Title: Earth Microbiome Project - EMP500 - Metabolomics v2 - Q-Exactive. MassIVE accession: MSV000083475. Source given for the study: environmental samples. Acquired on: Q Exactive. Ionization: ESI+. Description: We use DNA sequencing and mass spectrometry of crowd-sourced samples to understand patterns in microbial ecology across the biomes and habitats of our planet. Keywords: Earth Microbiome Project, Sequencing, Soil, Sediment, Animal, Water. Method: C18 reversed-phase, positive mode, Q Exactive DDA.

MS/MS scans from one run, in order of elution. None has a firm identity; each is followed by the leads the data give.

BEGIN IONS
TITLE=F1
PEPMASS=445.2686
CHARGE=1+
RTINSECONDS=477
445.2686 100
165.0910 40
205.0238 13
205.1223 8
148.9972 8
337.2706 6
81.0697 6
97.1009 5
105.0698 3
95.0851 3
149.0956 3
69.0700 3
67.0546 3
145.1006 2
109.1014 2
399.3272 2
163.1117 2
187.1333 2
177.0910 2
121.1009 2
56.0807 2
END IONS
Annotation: Ion C21H43NaO6P+, likely [M+Na]+ of C21H43O6P; structure open. This scan alone may not settle the call. Confidence 0.92.
Possible structures for C21H43O6P [M+Na]+ (probability): CCCCCCCCCCCCCCCC1OCC(COP(=O)(O)OCC)O1 (in silico), p=0.10 | CCCCCCCCCCCCCCCC1OCC(COP(=O)(OC)OC)O1, p=0.08 | CCCCCCCCCCCCCCC=COCC(O)COP(=O)(O)OCC (in silico), p=0.03 | none of these, p=0.79
Annotated peaks: 67.0546 = C5H7+ | 69.0700 = C5H9+ | 81.0697 = C6H9+ | 95.0851 = C7H11+ | 97.1009 = C7H13+ | 105.0698 = C8H9+ | 109.1014 = C8H13+ | 145.1006 = C11H13+ | 148.9972 = C2H7NaO4P+ | 149.0956 = C10H13O+ | 163.1117 = C11H15O+ | 165.0910 = C10H13O2+ | 177.0910 = C11H13O2+ | 187.1333 = C10H19O3+ | 205.0238 = C5H11NaO5P+ | 205.1223 = C13H17O2+ | 337.2706 = C19H38NaO3+ | 445.2686 = C21H43NaO6P+ precursor

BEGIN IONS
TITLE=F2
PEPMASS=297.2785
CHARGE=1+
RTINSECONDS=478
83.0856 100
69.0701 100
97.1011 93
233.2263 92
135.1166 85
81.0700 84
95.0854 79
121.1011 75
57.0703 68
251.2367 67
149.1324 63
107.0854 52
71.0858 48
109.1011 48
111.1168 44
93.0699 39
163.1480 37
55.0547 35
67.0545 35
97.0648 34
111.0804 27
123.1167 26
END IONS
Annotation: A weak lead: FA 18:1 methyl ester, C19H36O2, [M+H]+. Confidence 0.63.
Annotated peaks: 55.0547 = C4H7+ | 57.0703 = C4H9+ | 67.0545 = C5H7+ | 69.0701 = C5H9+ | 71.0858 = C5H11+ | 81.0700 = C6H9+ | 83.0856 = C6H11+ | 93.0699 = C7H9+ | 95.0854 = C7H11+ | 97.0648 = C6H9O+ | 97.1011 = C7H13+ | 107.0854 = C8H11+ | 109.1011 = C8H13+ | 111.0804 = C7H11O+ | 111.1168 = C8H15+ | 123.1167 = C9H15+ | 135.1166 = C10H15+ | 149.1324 = C11H17+ | 163.1480 = C12H19+ | 233.2263 = C17H29+ | 251.2367 = C17H31O+

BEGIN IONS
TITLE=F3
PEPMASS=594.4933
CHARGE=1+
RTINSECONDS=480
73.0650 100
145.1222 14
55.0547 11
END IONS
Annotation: Tentative composition C32H68NO8+. Confidence 0.52.
Possible structures for C32H64O8 [M+NH4]+ (probability): 1,6,11,16,21,26,31,36-octaoxacyclotetracontane, C1CCOCCCCOCCCCOCCCCOCCCCOCCCCOCCCCOCCCCOC1, p=0.32 | none of these, p=0.68
Annotated peaks: 55.0547 = C4H7+ | 73.0650 = C4H9O+ | 145.1222 = C8H17O2+

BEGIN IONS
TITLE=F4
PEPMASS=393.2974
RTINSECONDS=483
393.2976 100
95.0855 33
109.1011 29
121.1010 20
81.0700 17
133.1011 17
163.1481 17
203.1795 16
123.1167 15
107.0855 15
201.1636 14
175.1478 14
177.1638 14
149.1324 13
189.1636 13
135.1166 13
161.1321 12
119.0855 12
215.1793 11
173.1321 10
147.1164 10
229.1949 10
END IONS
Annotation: Tentative composition C22H42NaO4+. This ion alone may not settle the call. Confidence 0.79.
Annotated peaks: 81.0700 = C6H9+ | 95.0855 = C7H11+ | 107.0855 = C8H11+ | 109.1011 = C8H13+ | 119.0855 = C9H11+ | 123.1167 = C9H15+ | 133.1011 = C10H13+ | 135.1166 = C10H15+ | 147.1164 = C11H15+ | 149.1324 = C11H17+ | 161.1321 = C12H17+ | 163.1481 = C12H19+ | 173.1321 = C13H17+ | 175.1478 = C13H19+ | 177.1638 = C13H21+ | 189.1636 = C14H21+ | 201.1636 = C15H21+ | 203.1795 = C15H23+ | 215.1793 = C16H23+ | 393.2976 = C22H42NaO4+ precursor

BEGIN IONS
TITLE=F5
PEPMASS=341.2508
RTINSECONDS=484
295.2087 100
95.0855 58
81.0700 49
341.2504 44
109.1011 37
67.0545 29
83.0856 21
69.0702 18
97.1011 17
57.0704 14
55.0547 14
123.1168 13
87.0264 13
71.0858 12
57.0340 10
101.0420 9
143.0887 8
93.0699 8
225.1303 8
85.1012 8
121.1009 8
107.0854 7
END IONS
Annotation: Losses from the precursor: C2H6O to 295.2087. Low-mass fragments fit 123.1168 C9H15+, 109.1011 C8H13+, 107.0854 C8H11+, 97.1011 C7H13+, 95.0855 C7H11+, 93.0699 C7H9+, 85.1012 C6H13+, 83.0856 C6H11+, 81.0700 C6H9+, 71.0858 C5H11+, 69.0702 C5H9+, 67.0545 C5H7+, 57.0340 C3H5O+. Candidate ion formulas, none certain: C20H37O2S+ 0.33. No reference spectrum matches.

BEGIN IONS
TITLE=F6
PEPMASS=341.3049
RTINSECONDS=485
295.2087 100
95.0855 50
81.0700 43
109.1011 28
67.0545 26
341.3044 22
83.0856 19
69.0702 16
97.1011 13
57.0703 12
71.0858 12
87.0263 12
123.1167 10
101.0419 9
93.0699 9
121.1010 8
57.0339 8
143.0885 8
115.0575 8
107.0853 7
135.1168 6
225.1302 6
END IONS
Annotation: Tentative composition C21H41O3+. Confidence 0.89.
Possible structures for C21H42O4 [M+H-H2O]+ (probability): 3-[(Z,2R)-2-hydroxyoctadec-4-enoxy]propane-1,2-diol, CCCCCCCCCCCCCC=CCC(O)COCC(O)CO, p=0.07 | none of these, p=0.93
Annotated peaks: 57.0339 = C3H5O+ | 57.0703 = C4H9+ | 67.0545 = C5H7+ | 69.0702 = C5H9+ | 71.0858 = C5H11+ | 81.0700 = C6H9+ | 83.0856 = C6H11+ | 93.0699 = C7H9+ | 95.0855 = C7H11+ | 97.1011 = C7H13+ | 107.0853 = C8H11+ | 109.1011 = C8H13+ | 123.1167 = C9H15+ | 135.1168 = C10H15+ | 341.3044 = C21H41O3+ precursor

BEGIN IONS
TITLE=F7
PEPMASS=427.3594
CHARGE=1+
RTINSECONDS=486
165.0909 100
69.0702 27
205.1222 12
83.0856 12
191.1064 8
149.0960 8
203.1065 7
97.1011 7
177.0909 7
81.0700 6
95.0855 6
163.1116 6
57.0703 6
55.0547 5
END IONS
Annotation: Low-mass fragments fit 165.0909 C10H13O2+, 163.1116 C11H15O+, 149.0960 C10H13O+, 97.1011 C7H13+, 95.0855 C7H11+, 83.0856 C6H11+, 81.0700 C6H9+, 69.0702 C5H9+, 57.0703 C4H9+. Candidate ion formulas, none certain: C26H51O2S+ 0.12. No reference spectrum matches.

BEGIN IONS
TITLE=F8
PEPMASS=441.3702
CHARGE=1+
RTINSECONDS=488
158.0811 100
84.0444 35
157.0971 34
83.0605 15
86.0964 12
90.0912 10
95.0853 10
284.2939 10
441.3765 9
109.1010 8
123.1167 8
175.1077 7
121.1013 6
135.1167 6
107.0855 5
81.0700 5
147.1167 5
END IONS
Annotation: Low-mass fragments fit 158.0811 C7H12NO3+, 157.0971 C7H13N2O2+, 135.1167 C10H15+, 123.1167 C9H15+, 109.1010 C8H13+, 107.0855 C8H11+, 95.0853 C7H11+, 90.0912 C4H12NO+, 86.0964 C5H12N+, 84.0444 C4H6NO+, 83.0605 C4H7N2+. Commonly read as 84.0444 (glutamate or glutamine fragment), though other structures fit. No formula scored well. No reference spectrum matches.

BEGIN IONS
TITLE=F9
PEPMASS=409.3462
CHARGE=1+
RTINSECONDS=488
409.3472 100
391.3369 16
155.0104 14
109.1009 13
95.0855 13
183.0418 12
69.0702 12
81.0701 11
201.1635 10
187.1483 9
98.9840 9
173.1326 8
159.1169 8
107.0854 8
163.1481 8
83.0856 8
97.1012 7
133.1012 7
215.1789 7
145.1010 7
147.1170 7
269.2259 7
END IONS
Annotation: Tentative composition C29H45O+. Confidence 0.85.
Annotated peaks: 69.0702 = C5H9+ | 81.0701 = C6H9+ | 83.0856 = C6H11+ | 95.0855 = C7H11+ | 97.1012 = C7H13+ | 107.0854 = C8H11+ | 109.1009 = C8H13+ | 133.1012 = C10H13+ | 145.1010 = C11H13+ | 147.1170 = C11H15+ | 159.1169 = C12H15+ | 163.1481 = C12H19+ | 173.1326 = C13H17+ | 187.1483 = C14H19+ | 201.1635 = C15H21+ | 215.1789 = C16H23+ | 269.2259 = C20H29+ | 391.3369 = C29H43+ | 409.3472 = C29H45O+ precursor

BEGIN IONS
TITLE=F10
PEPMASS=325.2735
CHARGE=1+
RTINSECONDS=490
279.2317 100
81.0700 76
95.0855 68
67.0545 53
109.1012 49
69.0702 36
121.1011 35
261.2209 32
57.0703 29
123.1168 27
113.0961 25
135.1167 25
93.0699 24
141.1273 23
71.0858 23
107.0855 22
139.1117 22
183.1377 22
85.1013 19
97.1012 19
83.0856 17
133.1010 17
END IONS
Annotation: Ion C20H37O3+, likely [M+H]+ of C20H36O3; structure open. Likely class: Fatty Acyls. Confidence 0.91.
Annotated peaks: 57.0703 = C4H9+ | 67.0545 = C5H7+ | 69.0702 = C5H9+ | 71.0858 = C5H11+ | 81.0700 = C6H9+ | 83.0856 = C6H11+ | 85.1013 = C6H13+ | 93.0699 = C7H9+ | 95.0855 = C7H11+ | 97.1012 = C7H13+ | 107.0855 = C8H11+ | 109.1012 = C8H13+ | 113.0961 = C7H13O+ | 123.1168 = C9H15+ | 133.1010 = C10H13+ | 135.1167 = C10H15+ | 139.1117 = C9H15O+ | 141.1273 = C9H17O+ | 183.1377 = C11H19O2+ | 261.2209 = C18H29O+ | 279.2317 = C18H31O2+

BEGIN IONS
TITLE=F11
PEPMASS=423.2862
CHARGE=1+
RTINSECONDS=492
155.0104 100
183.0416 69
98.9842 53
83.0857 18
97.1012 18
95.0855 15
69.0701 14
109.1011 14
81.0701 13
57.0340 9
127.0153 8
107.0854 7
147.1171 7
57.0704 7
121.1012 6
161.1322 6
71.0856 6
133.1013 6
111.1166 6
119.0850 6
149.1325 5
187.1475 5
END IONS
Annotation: Probably LPA O-18:1, C21H43O6P, as [M+H]+. Confidence 0.74.
Annotated peaks: 57.0340 = C3H5O+ | 57.0704 = C4H9+ | 69.0701 = C5H9+ | 71.0856 = C5H11+ | 81.0701 = C6H9+ | 83.0857 = C6H11+ | 95.0855 = C7H11+ | 97.1012 = C7H13+ | 98.9842 = H4O4P+ | 107.0854 = C8H11+ | 109.1011 = C8H13+ | 111.1166 = C8H15+ | 119.0850 = C9H11+ | 127.0153 = C2H8O4P+ | 133.1013 = C10H13+ | 147.1171 = C11H15+ | 149.1325 = C11H17+ | 155.0104 = C3H8O5P+ | 161.1322 = C12H17+ | 183.0416 = C5H12O5P+ | 187.1475 = C14H19+

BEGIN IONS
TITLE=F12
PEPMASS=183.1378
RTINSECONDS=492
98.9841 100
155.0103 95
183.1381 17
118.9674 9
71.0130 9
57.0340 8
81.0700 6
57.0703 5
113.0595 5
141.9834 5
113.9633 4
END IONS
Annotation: Tentative composition C11H19O2+. Some main peaks are unassigned, so the spectrum may be mixed.

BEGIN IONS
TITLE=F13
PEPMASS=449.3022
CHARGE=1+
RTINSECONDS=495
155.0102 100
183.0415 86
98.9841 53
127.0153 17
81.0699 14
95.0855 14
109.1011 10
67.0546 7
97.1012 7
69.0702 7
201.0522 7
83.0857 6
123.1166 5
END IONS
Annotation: A weak lead: LPA O-20:2, C23H45O6P, [M+H]+. Confidence 0.66.
Annotated peaks: 67.0546 = C5H7+ | 69.0702 = C5H9+ | 81.0699 = C6H9+ | 83.0857 = C6H11+ | 95.0855 = C7H11+ | 97.1012 = C7H13+ | 98.9841 = H4O4P+ | 109.1011 = C8H13+ | 123.1166 = C9H15+ | 127.0153 = C2H8O4P+ | 155.0102 = C3H8O5P+ | 183.0415 = C5H12O5P+ | 201.0522 = C5H14O6P+

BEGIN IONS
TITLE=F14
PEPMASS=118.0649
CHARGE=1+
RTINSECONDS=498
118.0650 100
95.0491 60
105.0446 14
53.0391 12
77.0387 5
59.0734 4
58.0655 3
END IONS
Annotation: Tentative composition C8H8N+.

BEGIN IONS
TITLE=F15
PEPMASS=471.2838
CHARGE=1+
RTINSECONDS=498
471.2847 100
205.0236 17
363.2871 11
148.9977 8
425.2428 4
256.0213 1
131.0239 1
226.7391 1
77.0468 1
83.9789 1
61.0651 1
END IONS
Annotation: Ion C23H45NaO6P+, likely [M+Na]+ of C23H45O6P; structure open. Confidence 0.83.
Possible structures for C23H45O6P [M+Na]+ (probability): CCCCCCCCC=CCCCCCCCC1OCC(COP(=O)(OC)OC)O1, p=0.06 | CCCCCCCCC=CCCCCCCCC1OCC(COP(=O)(O)OCC)O1 (in silico), p=0.04 | none of these, p=0.90
Annotated peaks: 61.0651 = C3H9O+ | 148.9977 = C2H7NaO4P+ | 205.0236 = C5H11NaO5P+ | 363.2871 = C21H40NaO3+ | 425.2428 = C21H39NaO5P+ | 471.2847 = C23H45NaO6P+ precursor

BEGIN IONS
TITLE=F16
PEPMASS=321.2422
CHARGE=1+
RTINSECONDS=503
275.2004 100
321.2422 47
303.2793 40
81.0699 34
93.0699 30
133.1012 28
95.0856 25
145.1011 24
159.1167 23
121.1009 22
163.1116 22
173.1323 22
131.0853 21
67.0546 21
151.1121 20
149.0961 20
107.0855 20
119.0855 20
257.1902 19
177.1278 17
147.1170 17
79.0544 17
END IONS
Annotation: A weak lead: FA 18:4;O ethyl ester, C20H32O3, [M+H]+. Confidence 0.59.
Annotated peaks: 67.0546 = C5H7+ | 79.0544 = C6H7+ | 81.0699 = C6H9+ | 93.0699 = C7H9+ | 95.0856 = C7H11+ | 107.0855 = C8H11+ | 119.0855 = C9H11+ | 131.0853 = C10H11+ | 133.1012 = C10H13+ | 145.1011 = C11H13+ | 147.1170 = C11H15+ | 149.0961 = C10H13O+ | 151.1121 = C10H15O+ | 159.1167 = C12H15+ | 163.1116 = C11H15O+ | 173.1323 = C13H17+ | 177.1278 = C12H17O+ | 257.1902 = C18H25O+ | 275.2004 = C18H27O2+ | 321.2422 = C20H33O3+ precursor

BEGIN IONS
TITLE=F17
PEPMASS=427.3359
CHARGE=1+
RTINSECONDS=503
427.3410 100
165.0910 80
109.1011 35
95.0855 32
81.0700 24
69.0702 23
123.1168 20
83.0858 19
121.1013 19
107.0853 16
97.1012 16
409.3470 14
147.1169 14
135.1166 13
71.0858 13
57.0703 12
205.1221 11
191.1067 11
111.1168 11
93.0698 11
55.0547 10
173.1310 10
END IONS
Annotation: Low-mass fragments fit 165.0910 C10H13O2+, 147.1169 C11H15+, 135.1166 C10H15+, 123.1168 C9H15+, 111.1168 C8H15+, 109.1011 C8H13+, 107.0853 C8H11+, 97.1012 C7H13+, 95.0855 C7H11+, 93.0698 C7H9+, 83.0858 C6H11+, 81.0700 C6H9+, 71.0858 C5H11+, 69.0702 C5H9+, 57.0703 C4H9+, 55.0547 C4H7+. No formula scored well. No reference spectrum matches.

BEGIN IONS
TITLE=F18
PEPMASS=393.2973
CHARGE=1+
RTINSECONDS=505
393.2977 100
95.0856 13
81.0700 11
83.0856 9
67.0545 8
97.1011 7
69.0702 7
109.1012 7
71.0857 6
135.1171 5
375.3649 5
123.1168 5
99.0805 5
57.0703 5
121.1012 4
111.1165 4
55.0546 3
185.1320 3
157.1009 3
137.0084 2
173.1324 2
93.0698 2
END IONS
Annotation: Tentative composition C22H42NaO4+. This ion alone may not settle the call. Confidence 0.88.
Annotated peaks: 55.0546 = C4H7+ | 57.0703 = C4H9+ | 67.0545 = C5H7+ | 69.0702 = C5H9+ | 71.0857 = C5H11+ | 81.0700 = C6H9+ | 83.0856 = C6H11+ | 93.0698 = C7H9+ | 95.0856 = C7H11+ | 97.1011 = C7H13+ | 99.0805 = C6H11O+ | 109.1012 = C8H13+ | 111.1165 = C8H15+ | 123.1168 = C9H15+ | 135.1171 = C10H15+ | 157.1009 = C12H13+ | 173.1324 = C13H17+ | 185.1320 = C14H17+ | 393.2977 = C22H42NaO4+ precursor

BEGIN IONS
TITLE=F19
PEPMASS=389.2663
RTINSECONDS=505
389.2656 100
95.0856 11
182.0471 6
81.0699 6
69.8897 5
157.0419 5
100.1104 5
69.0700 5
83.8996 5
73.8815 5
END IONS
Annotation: Tentative composition C22H38NaO4+. This scan alone may not settle the call.

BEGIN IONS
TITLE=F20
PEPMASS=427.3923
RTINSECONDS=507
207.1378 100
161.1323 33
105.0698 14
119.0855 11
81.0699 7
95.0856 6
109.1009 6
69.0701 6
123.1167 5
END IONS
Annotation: Tentative composition C30H51O+. Some main peaks are unassigned, so the spectrum may be mixed.

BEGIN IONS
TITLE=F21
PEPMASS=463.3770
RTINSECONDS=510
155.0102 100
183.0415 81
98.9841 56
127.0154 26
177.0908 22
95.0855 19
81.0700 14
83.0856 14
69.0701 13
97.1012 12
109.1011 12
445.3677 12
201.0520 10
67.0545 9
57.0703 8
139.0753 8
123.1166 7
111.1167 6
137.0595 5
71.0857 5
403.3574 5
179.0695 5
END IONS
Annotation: Composition C29H51O4+; not identified further. This scan alone may not settle the call. Some main peaks are unassigned, so the spectrum may be mixed.

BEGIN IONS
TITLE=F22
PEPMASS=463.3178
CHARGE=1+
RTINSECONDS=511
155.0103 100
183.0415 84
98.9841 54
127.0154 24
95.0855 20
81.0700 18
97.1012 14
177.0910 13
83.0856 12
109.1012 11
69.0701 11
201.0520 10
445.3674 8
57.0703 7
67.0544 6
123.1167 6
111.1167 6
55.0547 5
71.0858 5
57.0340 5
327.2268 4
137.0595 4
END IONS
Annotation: Tentative composition C29H44NaO3+. This ion alone may not settle the call. Confidence 0.70.
Annotated peaks: 55.0547 = C4H7+ | 57.0340 = C3H5O+ | 57.0703 = C4H9+ | 67.0544 = C5H7+ | 69.0701 = C5H9+ | 71.0858 = C5H11+ | 81.0700 = C6H9+ | 83.0856 = C6H11+ | 95.0855 = C7H11+ | 97.1012 = C7H13+ | 109.1012 = C8H13+ | 111.1167 = C8H15+ | 123.1167 = C9H15+ | 127.0154 = C7H4NaO+ | 137.0595 = C8H9O2+ | 177.0910 = C11H13O2+ | 183.0415 = C10H8NaO2+ | 201.0520 = C10H10NaO3+
